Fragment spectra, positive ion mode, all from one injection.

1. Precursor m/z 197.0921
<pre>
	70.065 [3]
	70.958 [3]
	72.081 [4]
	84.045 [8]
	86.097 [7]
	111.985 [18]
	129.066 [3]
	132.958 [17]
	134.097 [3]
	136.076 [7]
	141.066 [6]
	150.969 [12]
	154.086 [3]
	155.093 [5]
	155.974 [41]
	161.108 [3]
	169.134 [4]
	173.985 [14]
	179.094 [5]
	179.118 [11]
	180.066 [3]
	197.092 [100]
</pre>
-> Best ion formula, uncertain: C9H13N2O3+. Possibly formed in the source. Observed at 204 s.

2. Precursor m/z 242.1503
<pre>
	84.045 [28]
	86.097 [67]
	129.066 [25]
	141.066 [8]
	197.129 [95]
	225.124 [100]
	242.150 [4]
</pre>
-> Tentatively CC(C)CC1NC(=O)C(CCC(N)=O)NC1=O or a related isomer (C11H19N3O3, [M+H]+). Likely class: Carboxylic acids and derivatives. Confidence 0.64. Observed at 205 s.
Assigned peaks: 84.045 C4H6NO+ | 86.097 C5H12N+ | 129.066 C5H9N2O2+ | 141.066 C6H9N2O2+ | 197.129 C10H17N2O2+ | 225.124 C11H17N2O3+ | 242.150 precursor
Possible structures for C11H19N3O3 [M+H]+ (probability): CC(C)CC1NC(=O)C(CCC(N)=O)NC1=O 0.64 | 3-(5-butan-2-yl-3,6-dioxopiperazin-2-yl)propanamide, CCC(C)C1NC(=O)C(CCC(N)=O)NC1=O (in silico) 0.03 | none of these 0.33

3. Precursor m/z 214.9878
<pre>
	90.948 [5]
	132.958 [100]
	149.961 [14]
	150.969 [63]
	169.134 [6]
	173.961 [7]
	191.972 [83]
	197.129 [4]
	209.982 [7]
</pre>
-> Likely inorganic or metal-containing ion. Confidence 0.80. Observed at 207 s.

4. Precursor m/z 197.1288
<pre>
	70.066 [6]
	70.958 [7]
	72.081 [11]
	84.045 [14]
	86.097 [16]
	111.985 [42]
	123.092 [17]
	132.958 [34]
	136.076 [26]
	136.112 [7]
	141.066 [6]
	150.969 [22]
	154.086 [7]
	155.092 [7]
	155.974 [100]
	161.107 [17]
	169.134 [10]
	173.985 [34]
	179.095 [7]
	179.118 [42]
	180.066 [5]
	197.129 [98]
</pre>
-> Composition C10H17N2O2+; not identified further. This scan alone may not settle the call. Observed at 208 s.

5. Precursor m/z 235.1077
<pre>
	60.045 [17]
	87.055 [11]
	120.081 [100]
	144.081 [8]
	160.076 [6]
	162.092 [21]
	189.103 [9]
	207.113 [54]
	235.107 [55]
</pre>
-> Tentatively CYCLO(-PHE-SER), O=C1NC(Cc2ccccc2)C(=O)NC1CO or a related isomer (C12H14N2O3, [M+H]+). Likely class: Carboxylic acids and derivatives. Confidence 0.63. Observed at 209 s.
Assigned peaks: 60.045 C2H6NO+ | 87.055 C3H7N2O+ | 120.081 C8H10N+ | 144.081 C10H10N+ | 160.076 C10H10NO+ | 162.092 C10H12NO+ | 189.103 C11H13N2O+ | 207.113 C11H15N2O2+ | 235.107 precursor
Possible structures (probability): CYCLO(-PHE-SER), O=C1NC(Cc2ccccc2)C(=O)NC1CO as [M+H]+ 0.63 | Ser-phe, NC(CO)C(=O)NC(Cc1ccccc1)C(=O)O as [M+H-H2O]+ 0.06 | none of these 0.31

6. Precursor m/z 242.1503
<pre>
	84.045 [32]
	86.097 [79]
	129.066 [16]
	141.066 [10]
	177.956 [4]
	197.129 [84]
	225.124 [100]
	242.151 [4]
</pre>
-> Tentatively CC(C)CC1NC(=O)C(CCC(N)=O)NC1=O or a related isomer (C11H19N3O3, [M+H]+). Likely class: Carboxylic acids and derivatives. Confidence 0.64. Observed at 210 s.
Assigned peaks: 84.045 C4H6NO+ | 86.097 C5H12N+ | 129.066 C5H9N2O2+ | 141.066 C6H9N2O2+ | 197.129 C10H17N2O2+ | 225.124 C11H17N2O3+ | 242.151 precursor
Possible structures for C11H19N3O3 [M+H]+ (probability): CC(C)CC1NC(=O)C(CCC(N)=O)NC1=O 0.64 | 3-(5-butan-2-yl-3,6-dioxopiperazin-2-yl)propanamide, CCC(C)C1NC(=O)C(CCC(N)=O)NC1=O (in silico) 0.03 | none of these 0.33

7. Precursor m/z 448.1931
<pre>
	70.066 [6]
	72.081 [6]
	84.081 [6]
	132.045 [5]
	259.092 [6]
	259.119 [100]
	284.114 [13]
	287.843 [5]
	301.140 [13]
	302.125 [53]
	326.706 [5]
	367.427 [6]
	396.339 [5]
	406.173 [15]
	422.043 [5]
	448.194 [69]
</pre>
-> [M+H]+ of C19H25N7O6; best candidate, uncertain: NC1=NC2NCC(CNc3ccc(C(=O)NC(CCC(=O)O)C(=O)O)cc3)NC2C(=O)N1. Likely class: Carboxylic acids and derivatives. Confidence 0.57. Observed at 213 s.
Assigned peaks: 70.066 C4H8N+ | 72.081 C4H10N+ | 84.081 C5H10N+ | 132.045 C8H6NO+ | 259.092 C10H15N2O6+ | 259.119 C13H15N4O2+ | 302.125 C14H16N5O3+ | 406.173 C18H24N5O6+ | 448.194 precursor
Possible structures for C19H25N7O6 [M+H]+ (probability): NC1=NC2NCC(CNc3ccc(C(=O)NC(CCC(=O)O)C(=O)O)cc3)NC2C(=O)N1 0.57 | none of these 0.43

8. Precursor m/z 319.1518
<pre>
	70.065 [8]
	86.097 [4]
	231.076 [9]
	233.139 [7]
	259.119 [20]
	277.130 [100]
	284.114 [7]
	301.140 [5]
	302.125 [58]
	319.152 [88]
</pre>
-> Best ion formula, uncertain: C14H19N6O3+. This scan alone may not settle the call. Confidence 0.75. Observed at 217 s.
Assigned peaks: 70.065 C4H8N+ | 86.097 C5H12N+ | 231.076 C12H11N2O3+ | 233.139 C12H17N4O+ | 259.119 C13H15N4O2+ | 277.130 C13H17N4O3+ | 284.114 C14H14N5O2+ | 301.140 C14H17N6O2+ | 302.125 C14H16N5O3+ | 319.152 precursor

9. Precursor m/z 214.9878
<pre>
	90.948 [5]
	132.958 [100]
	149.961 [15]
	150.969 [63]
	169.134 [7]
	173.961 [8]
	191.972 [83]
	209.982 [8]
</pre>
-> Likely inorganic or metal-containing ion. Confidence 0.80. Observed at 218 s.

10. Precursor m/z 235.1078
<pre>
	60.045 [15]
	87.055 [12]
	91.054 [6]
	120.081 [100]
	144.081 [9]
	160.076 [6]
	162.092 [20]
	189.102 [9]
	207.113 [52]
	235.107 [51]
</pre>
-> Tentatively CYCLO(-PHE-SER), O=C1NC(Cc2ccccc2)C(=O)NC1CO or a related isomer (C12H14N2O3, [M+H]+). Likely class: Carboxylic acids and derivatives. Confidence 0.63. Observed at 219 s.
Assigned peaks: 60.045 C2H6NO+ | 87.055 C3H7N2O+ | 91.054 C7H7+ | 120.081 C8H10N+ | 144.081 C10H10N+ | 160.076 C10H10NO+ | 162.092 C10H12NO+ | 189.102 C11H13N2O+ | 207.113 C11H15N2O2+ | 235.107 precursor
Possible structures (probability): CYCLO(-PHE-SER), O=C1NC(Cc2ccccc2)C(=O)NC1CO as [M+H]+ 0.63 | Ser-phe, NC(CO)C(=O)NC(Cc1ccccc1)C(=O)O as [M+H-H2O]+ 0.06 | none of these 0.31

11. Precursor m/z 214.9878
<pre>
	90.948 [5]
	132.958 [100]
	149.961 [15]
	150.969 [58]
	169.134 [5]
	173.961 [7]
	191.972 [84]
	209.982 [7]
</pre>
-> Likely inorganic or metal-containing ion. Confidence 0.80. Observed at 223 s.

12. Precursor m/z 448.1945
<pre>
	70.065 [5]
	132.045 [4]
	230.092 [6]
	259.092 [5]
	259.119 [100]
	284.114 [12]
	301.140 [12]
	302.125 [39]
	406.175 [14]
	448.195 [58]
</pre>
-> [M+H]+ of C19H25N7O6; best candidate, uncertain: NC1=NC2NCC(CNc3ccc(C(=O)NC(CCC(=O)O)C(=O)O)cc3)NC2C(=O)N1. Likely class: Carboxylic acids and derivatives. Confidence 0.59. Observed at 223 s.
Assigned peaks: 70.065 C4H8N+ | 132.045 C8H6NO+ | 230.092 C12H12N3O2+ | 259.119 C13H15N4O2+ | 302.125 C14H16N5O3+ | 448.195 precursor
Possible structures for C19H25N7O6 [M+H]+ (probability): NC1=NC2NCC(CNc3ccc(C(=O)NC(CCC(=O)O)C(=O)O)cc3)NC2C(=O)N1 0.59 | none of these 0.41

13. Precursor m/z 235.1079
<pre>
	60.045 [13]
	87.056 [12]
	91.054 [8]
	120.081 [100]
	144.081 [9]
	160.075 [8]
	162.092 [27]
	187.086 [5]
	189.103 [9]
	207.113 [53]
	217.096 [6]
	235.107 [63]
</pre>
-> Tentatively CYCLO(-PHE-SER), O=C1NC(Cc2ccccc2)C(=O)NC1CO or a related isomer (C12H14N2O3, [M+H]+). Likely class: Carboxylic acids and derivatives. Confidence 0.63. Observed at 225 s.
Assigned peaks: 60.045 C2H6NO+ | 87.056 C3H7N2O+ | 91.054 C7H7+ | 120.081 C8H10N+ | 144.081 C10H10N+ | 160.075 C10H10NO+ | 162.092 C10H12NO+ | 187.086 C11H11N2O+ | 189.103 C11H13N2O+ | 207.113 C11H15N2O2+ | 235.107 precursor
Possible structures (probability): CYCLO(-PHE-SER), O=C1NC(Cc2ccccc2)C(=O)NC1CO as [M+H]+ 0.63 | Ser-phe, NC(CO)C(=O)NC(Cc1ccccc1)C(=O)O as [M+H-H2O]+ 0.06 | none of these 0.31

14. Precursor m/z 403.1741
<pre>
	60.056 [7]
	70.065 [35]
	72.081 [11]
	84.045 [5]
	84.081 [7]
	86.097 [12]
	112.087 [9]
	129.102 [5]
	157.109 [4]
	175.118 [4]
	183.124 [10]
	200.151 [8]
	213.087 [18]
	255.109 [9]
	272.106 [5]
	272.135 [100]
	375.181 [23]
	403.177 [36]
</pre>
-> Best ion formula, uncertain: C15H27N6O5S+. Confidence 0.64. Observed at 239 s.
Assigned peaks: 70.065 C4H8N+ | 72.081 C4H10N+ | 84.045 C4H6NO+ | 84.081 C5H10N+ | 86.097 C5H12N+ | 112.087 C5H10N3+ | 129.102 C6H13N2O+ | 157.109 C6H13N4O+ | 175.118 C6H15N4O2+ | 183.124 C8H15N4O+ | 200.151 C8H18N5O+ | 213.087 C9H13N2O4+ | 255.109 C10H15N4O4+ | 272.106 C11H18N3O3S+ | 272.135 C10H18N5O4+ | 375.181 C14H27N6O4S+ | 403.177 precursor
Possible structures for C15H28N6O6S [M+H-H2O]+ (probability): Arg-Asp-Met, CSCCC(NC(=O)C(CC(=O)O)NC(=O)C(N)CCCN=C(N)N)C(=O)O 0.47 | none of these 0.53

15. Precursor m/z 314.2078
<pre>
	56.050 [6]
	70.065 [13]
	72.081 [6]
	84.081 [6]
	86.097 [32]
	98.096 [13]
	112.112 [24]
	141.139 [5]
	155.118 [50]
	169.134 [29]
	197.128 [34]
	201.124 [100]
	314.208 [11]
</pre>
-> Likely formula C15H27N3O4 ([M+H]+, ion C15H28N3O4+). Likely class: Carboxylic acids and derivatives. Confidence 0.78. Observed at 250 s.
Assigned peaks: 56.050 C3H6N+ | 70.065 C4H8N+ | 72.081 C4H10N+ | 84.081 C5H10N+ | 86.097 C5H12N+ | 98.096 C6H12N+ | 112.112 C7H14N+ | 141.139 C8H17N2+ | 155.118 C8H15N2O+ | 169.134 C9H17N2O+ | 197.128 C10H17N2O2+ | 201.124 C9H17N2O3+ | 314.208 precursor

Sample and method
Source given for the study: 818|Bacteroides thetaiotaomicron
MS platform: Q Exactive
Method: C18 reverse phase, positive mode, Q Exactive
Medium: PSB
Extract: C18 SPE, methanol-water (1:1)
Treatment: Fries extract
Time: 72 h
Data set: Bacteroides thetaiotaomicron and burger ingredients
